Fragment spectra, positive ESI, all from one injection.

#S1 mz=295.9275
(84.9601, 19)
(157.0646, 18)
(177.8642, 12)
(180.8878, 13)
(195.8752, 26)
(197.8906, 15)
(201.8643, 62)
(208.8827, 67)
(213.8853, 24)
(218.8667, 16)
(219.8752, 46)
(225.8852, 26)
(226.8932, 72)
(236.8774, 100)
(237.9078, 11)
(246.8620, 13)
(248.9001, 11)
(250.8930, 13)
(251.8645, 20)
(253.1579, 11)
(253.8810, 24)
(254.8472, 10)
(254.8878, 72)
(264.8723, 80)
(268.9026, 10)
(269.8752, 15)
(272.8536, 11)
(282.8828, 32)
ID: Reads as inorganic or metal-containing ion. Elutes at 374 s.

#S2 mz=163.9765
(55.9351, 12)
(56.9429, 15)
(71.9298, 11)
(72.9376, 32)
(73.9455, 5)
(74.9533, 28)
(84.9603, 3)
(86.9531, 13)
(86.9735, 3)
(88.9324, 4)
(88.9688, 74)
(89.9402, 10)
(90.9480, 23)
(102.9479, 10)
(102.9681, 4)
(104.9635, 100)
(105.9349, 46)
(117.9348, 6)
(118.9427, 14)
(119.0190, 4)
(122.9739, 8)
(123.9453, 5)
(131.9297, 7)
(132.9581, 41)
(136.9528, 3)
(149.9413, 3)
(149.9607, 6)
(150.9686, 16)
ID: Reads as inorganic or metal-containing ion. Elutes at 373 s.

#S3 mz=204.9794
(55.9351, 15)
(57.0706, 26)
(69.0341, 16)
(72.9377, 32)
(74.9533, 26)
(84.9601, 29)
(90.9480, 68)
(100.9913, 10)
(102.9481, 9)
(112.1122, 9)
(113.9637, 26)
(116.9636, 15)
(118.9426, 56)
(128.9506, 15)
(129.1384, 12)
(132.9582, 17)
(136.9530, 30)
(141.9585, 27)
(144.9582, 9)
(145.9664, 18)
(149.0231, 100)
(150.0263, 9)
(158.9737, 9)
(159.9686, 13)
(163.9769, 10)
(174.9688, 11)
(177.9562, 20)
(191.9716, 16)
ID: Reads as inorganic or metal-containing ion. Elutes at 374 s.

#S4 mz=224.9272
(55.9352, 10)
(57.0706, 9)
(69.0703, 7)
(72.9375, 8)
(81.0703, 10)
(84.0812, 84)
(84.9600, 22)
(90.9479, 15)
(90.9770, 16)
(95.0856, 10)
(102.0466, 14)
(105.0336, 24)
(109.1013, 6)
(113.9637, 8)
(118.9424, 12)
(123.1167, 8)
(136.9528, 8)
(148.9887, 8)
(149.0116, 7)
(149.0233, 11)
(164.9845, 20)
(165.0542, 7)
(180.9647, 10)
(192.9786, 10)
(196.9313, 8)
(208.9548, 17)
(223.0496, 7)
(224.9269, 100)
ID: Unknown. Elutes at 374 s.

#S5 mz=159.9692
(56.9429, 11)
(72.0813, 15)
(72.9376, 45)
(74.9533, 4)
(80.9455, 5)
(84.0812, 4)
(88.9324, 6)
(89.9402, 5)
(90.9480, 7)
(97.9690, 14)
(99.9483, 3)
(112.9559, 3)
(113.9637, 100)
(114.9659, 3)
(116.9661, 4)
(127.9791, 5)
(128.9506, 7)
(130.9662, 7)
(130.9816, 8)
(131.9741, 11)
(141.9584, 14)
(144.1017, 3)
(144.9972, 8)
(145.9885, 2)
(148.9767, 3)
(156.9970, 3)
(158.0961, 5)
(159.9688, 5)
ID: Reads as inorganic or metal-containing ion. Elutes at 375 s.

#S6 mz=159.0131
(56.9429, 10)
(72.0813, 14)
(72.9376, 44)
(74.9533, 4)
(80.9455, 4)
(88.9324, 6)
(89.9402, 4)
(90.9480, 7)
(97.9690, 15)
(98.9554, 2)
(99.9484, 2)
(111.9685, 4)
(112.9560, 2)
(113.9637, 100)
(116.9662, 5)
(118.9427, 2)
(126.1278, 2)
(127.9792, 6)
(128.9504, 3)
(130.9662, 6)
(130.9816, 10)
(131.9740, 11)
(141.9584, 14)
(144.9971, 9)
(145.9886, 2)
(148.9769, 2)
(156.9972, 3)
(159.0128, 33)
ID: Reads as inorganic or metal-containing ion. Elutes at 376 s.

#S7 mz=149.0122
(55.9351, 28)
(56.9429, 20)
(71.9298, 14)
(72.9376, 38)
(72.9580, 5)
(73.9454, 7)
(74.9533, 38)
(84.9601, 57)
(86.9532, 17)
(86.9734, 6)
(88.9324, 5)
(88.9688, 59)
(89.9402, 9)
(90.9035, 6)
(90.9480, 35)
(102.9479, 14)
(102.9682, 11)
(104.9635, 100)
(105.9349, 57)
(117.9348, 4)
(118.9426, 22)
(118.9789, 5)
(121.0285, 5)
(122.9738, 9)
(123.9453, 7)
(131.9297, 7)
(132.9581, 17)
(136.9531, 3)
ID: Reads as inorganic or metal-containing ion. Elutes at 377 s.

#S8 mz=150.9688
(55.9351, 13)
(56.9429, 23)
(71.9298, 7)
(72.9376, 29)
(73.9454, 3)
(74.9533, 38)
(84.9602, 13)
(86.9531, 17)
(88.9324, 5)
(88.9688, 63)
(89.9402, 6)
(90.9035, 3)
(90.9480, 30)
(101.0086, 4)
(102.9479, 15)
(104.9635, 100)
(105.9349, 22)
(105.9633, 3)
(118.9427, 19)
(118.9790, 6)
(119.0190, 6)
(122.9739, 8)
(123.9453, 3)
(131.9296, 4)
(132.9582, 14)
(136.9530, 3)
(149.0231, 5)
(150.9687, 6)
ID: Reads as inorganic or metal-containing ion. Elutes at 374 s.

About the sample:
Species: Nelumbo nucifera
MS platform: Q Exactive
Study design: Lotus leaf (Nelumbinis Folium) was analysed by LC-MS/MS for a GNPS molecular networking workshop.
Method: Q Exactive
Material: leaf
Data set: Workshop molecular network
